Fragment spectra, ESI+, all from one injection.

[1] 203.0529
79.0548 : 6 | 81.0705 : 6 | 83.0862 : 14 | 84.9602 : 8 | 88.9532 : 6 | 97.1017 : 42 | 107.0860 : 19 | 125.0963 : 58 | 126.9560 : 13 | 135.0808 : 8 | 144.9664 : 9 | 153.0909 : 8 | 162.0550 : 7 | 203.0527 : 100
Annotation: Ion formula probably C6H12NaO6+. A better scan would help confirm this. RT 0.3 min.

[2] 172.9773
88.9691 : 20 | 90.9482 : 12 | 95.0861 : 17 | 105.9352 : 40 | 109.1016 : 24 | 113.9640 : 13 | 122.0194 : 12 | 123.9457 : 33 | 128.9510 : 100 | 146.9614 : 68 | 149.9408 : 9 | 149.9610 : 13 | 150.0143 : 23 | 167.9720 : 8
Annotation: Reads as inorganic or metal-containing ion. RT 0.4 min.

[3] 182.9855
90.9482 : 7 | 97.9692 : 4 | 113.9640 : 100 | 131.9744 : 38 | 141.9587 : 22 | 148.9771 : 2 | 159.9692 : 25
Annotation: Reads as inorganic or metal-containing ion. RT 0.4 min.

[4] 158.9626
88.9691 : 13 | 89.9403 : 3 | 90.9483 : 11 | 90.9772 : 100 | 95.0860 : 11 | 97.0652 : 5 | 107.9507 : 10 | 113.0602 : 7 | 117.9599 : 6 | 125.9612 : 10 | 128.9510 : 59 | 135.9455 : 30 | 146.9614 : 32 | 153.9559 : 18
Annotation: Reads as inorganic or metal-containing ion. RT 0.5 min.

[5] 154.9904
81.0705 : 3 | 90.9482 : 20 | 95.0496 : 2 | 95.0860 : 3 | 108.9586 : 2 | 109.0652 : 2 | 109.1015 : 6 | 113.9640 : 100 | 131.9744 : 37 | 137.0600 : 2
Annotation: Likely iron adduct ion: FeC4H7N2O+. RT 0.6 min.

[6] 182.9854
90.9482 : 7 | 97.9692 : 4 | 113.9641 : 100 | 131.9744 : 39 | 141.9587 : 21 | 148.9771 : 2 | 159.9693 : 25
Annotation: Reads as inorganic or metal-containing ion. RT 0.9 min.

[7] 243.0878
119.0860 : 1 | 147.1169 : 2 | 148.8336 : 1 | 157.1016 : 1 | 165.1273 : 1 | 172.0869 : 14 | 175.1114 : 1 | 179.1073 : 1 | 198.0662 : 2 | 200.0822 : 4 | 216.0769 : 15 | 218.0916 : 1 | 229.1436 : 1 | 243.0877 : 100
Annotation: Likely lumichrome, Cc1cc2nc3[nH]c(=O)[nH]c(=O)c3nc2cc1C (C12H10N4O2, [M+H]+). Likely class: Pteridines and derivatives. RT 1.0 min.
Structure candidates for C12H10N4O2 [M+H]+, most likely first: lumichrome, Cc1cc2nc3[nH]c(=O)[nH]c(=O)c3nc2cc1C 0.75; other 0.25
Peak formulas, by exact mass: 119.0860 C9H11+ (C3N4O2 lost); 172.0869 C10H10N3+ (C2HNO2 lost); 198.0662 C11H8N3O+ (CH3NO lost); 200.0822 C11H10N3O+ (HNCO lost); 216.0769 C11H10N3O2+ (HCN lost); 243.0877 C12H11N4O2+ (precursor)

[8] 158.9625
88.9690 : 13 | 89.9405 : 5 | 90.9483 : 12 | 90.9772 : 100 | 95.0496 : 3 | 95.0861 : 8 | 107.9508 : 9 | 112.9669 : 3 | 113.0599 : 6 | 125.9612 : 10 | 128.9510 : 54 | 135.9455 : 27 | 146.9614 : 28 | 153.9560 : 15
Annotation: Reads as inorganic or metal-containing ion. RT 1.2 min.

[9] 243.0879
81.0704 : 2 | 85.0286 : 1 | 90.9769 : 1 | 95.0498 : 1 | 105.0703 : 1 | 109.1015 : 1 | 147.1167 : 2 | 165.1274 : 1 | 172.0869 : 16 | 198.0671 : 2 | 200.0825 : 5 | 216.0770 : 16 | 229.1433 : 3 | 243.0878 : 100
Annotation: Likely lumichrome, Cc1cc2nc3[nH]c(=O)[nH]c(=O)c3nc2cc1C (C12H10N4O2, [M+H]+). Likely class: Pteridines and derivatives. RT 1.3 min.
Structure candidates for C12H10N4O2 [M+H]+, most likely first: lumichrome, Cc1cc2nc3[nH]c(=O)[nH]c(=O)c3nc2cc1C 0.74; other 0.26
Peak formulas, by exact mass: 85.0286 C4H5O2+ (C8H6N4 lost); 95.0498 C6H7O+ (C6H4N4O lost); 105.0703 C8H9+ (C4H2N4O2 lost); 172.0869 C10H10N3+ (C2HNO2 lost); 198.0671 C11H8N3O+ (CH3NO lost); 200.0825 C11H10N3O+ (HNCO lost); 216.0770 C11H10N3O2+ (HCN lost); 243.0878 C12H11N4O2+ (precursor)

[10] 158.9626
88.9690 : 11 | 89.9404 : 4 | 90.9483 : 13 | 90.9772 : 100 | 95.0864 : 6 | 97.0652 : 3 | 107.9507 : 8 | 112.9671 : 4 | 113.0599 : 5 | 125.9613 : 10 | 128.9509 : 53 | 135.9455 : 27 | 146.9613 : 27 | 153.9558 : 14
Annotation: Reads as inorganic or metal-containing ion. RT 1.7 min.

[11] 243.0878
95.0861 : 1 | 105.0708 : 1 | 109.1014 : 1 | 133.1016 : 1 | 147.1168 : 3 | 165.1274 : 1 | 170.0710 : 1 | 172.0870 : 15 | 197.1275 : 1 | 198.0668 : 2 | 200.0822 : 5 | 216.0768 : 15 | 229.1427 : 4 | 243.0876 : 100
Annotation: Likely lumichrome, Cc1cc2nc3[nH]c(=O)[nH]c(=O)c3nc2cc1C (C12H10N4O2, [M+H]+). Likely class: Pteridines and derivatives. RT 1.7 min.
Structure candidates for C12H10N4O2 [M+H]+, most likely first: lumichrome, Cc1cc2nc3[nH]c(=O)[nH]c(=O)c3nc2cc1C 0.74; other 0.26
Peak formulas, by exact mass: 105.0708 C8H9+ (C4H2N4O2 lost); 170.0710 C10H8N3+ (C2H3NO2 lost); 172.0870 C10H10N3+ (C2HNO2 lost); 198.0668 C11H8N3O+ (CH3NO lost); 200.0822 C11H10N3O+ (HNCO lost); 216.0768 C11H10N3O2+ (HCN lost); 243.0876 C12H11N4O2+ (precursor)

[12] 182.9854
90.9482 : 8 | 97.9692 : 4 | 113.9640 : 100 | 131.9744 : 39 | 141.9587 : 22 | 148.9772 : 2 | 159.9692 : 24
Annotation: Reads as inorganic or metal-containing ion. RT 1.7 min.

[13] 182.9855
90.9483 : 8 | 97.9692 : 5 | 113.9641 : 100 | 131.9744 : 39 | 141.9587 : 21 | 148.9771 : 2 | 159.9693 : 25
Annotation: Reads as inorganic or metal-containing ion. RT 2.1 min.

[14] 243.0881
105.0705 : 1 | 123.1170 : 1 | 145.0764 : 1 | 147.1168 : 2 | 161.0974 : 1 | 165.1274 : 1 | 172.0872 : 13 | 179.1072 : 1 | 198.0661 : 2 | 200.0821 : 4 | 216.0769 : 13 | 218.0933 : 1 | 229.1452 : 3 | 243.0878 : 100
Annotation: [M+H]+ of C12H10N4O2; best candidate, uncertain: lumichrome, Cc1cc2nc3[nH]c(=O)[nH]c(=O)c3nc2cc1C. A better scan would help confirm this. RT 2.1 min.
Structure candidates for C12H10N4O2 [M+H]+, most likely first: lumichrome, Cc1cc2nc3[nH]c(=O)[nH]c(=O)c3nc2cc1C 0.55; 8,9-dimethyl-1H-pyrimido[5,4-c]cinnoline-2,4-dione, Cc1cc2nnc3c(=O)[nH]c(=O)[nH]c3c2cc1C 0.05; Cc1cc2nc3[nH]c(=O)c(=O)[nH]c3nc2cc1C 0.04; other 0.36
Peak formulas, by exact mass: 105.0705 C8H9+ (C4H2N4O2 lost); 145.0764 C9H9N2+ (C3H2N2O2 lost); 172.0872 C10H10N3+ (C2HNO2 lost); 198.0661 C11H8N3O+ (CH3NO lost); 200.0821 C11H10N3O+ (HNCO lost); 216.0769 C11H10N3O2+ (HCN lost); 243.0878 C12H11N4O2+ (precursor)

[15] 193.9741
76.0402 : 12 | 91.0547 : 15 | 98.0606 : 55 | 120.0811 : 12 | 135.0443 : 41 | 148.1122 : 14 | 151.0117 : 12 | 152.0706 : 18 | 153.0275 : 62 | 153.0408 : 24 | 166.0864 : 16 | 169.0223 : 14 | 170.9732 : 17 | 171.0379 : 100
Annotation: Unassigned. RT 2.2 min.

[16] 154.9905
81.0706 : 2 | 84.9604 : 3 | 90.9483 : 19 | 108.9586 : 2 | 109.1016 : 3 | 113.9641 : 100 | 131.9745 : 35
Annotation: Likely iron adduct ion: FeC4H7N2O+. RT 2.5 min.

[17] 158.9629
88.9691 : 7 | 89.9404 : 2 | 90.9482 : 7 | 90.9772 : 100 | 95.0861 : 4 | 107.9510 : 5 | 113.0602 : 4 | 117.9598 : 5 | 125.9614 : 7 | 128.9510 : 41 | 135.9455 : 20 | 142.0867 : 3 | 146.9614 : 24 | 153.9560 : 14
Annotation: Reads as inorganic or metal-containing ion. RT 2.5 min.

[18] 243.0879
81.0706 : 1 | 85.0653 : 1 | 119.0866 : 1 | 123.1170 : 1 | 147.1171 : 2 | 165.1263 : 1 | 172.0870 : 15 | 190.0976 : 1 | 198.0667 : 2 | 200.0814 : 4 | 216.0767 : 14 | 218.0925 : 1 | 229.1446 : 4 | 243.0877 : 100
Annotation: [M+H]+ of C12H10N4O2; best candidate, uncertain: lumichrome, Cc1cc2nc3[nH]c(=O)[nH]c(=O)c3nc2cc1C. A better scan would help confirm this. RT 2.7 min.
Structure candidates for C12H10N4O2 [M+H]+, most likely first: lumichrome, Cc1cc2nc3[nH]c(=O)[nH]c(=O)c3nc2cc1C 0.54; other 0.46
Peak formulas, by exact mass: 119.0866 C9H11+ (C3N4O2 lost); 172.0870 C10H10N3+ (C2HNO2 lost); 198.0667 C11H8N3O+ (CH3NO lost); 216.0767 C11H10N3O2+ (HCN lost); 243.0877 C12H11N4O2+ (precursor)

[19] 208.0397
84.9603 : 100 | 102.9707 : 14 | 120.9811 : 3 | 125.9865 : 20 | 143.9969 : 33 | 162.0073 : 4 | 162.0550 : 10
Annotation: Likely calcium adduct ion: CaC7H10N3O2+. RT 2.7 min.

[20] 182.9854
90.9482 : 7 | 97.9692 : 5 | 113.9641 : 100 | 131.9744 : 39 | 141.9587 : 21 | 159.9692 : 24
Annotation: Reads as inorganic or metal-containing ion. RT 2.7 min.

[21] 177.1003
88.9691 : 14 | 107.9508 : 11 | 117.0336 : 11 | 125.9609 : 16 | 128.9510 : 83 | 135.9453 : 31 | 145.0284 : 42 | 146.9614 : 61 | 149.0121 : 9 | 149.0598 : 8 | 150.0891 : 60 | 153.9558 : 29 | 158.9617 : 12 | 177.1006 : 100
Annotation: Ion formula probably C8H14N2NaO+. Another ion of the same compound would help confirm this. Much of the strong signal is not assigned to this ion. RT 2.7 min.

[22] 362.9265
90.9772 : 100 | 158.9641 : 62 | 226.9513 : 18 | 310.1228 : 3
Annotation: Reads as inorganic or metal-containing ion. RT 2.8 min.

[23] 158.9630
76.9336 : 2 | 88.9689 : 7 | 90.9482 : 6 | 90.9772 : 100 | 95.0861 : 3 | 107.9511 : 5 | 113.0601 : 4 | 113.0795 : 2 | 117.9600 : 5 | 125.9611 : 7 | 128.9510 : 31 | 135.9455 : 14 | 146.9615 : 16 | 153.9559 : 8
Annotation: Reads as inorganic or metal-containing ion. RT 2.9 min.

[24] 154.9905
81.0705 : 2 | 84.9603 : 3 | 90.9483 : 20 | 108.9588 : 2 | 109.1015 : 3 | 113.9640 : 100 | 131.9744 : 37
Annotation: Likely iron adduct ion: FeC4H7N2O+. RT 3.0 min.

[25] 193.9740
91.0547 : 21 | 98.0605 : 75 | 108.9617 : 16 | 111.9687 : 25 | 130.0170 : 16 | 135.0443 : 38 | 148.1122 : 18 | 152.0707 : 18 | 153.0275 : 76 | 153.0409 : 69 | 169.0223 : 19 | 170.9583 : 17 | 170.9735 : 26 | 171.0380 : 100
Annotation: Not annotated. RT 3.2 min.

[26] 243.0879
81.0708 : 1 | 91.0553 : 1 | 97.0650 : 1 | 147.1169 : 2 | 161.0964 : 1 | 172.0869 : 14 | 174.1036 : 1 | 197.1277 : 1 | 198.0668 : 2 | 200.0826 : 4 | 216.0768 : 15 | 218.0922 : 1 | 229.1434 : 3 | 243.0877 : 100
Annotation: Likely lumichrome, Cc1cc2nc3[nH]c(=O)[nH]c(=O)c3nc2cc1C (C12H10N4O2, [M+H]+). Likely class: Pteridines and derivatives. RT 3.3 min.
Structure candidates for C12H10N4O2 [M+H]+, most likely first: lumichrome, Cc1cc2nc3[nH]c(=O)[nH]c(=O)c3nc2cc1C 0.75; other 0.25
Peak formulas, by exact mass: 91.0553 C7H7+ (C5H4N4O2 lost); 172.0869 C10H10N3+ (C2HNO2 lost); 198.0668 C11H8N3O+ (CH3NO lost); 200.0826 C11H10N3O+ (HNCO lost); 216.0768 C11H10N3O2+ (HCN lost); 243.0877 C12H11N4O2+ (precursor)

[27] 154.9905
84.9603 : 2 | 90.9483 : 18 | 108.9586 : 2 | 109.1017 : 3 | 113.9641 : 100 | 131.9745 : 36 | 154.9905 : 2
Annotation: Likely iron adduct ion: FeC4H7N2O+. RT 3.4 min.

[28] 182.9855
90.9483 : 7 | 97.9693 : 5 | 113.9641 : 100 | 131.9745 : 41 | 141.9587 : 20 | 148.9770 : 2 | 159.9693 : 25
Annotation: Reads as inorganic or metal-containing ion. RT 3.4 min.

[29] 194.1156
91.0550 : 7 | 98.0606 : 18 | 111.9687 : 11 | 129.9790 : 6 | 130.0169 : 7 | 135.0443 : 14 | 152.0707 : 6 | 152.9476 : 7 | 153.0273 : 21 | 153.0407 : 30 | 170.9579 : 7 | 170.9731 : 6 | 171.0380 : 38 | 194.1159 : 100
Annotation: The ion is C9H17NNaO2+. Another ion of the same compound would help confirm this. RT 3.6 min.

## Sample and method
Organism or sample type: Mus musculus
MS platform: Q Exactive
Study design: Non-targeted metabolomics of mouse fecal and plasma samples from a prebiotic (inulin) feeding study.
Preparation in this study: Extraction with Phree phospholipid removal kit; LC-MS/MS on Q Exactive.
Treatment: inulin prebiotic
Extract: Phree phospholipid removal kit
Material: plasma
Dataset: Plasma and Fecal Samples
Tags: metabolomics, plasma
Accession: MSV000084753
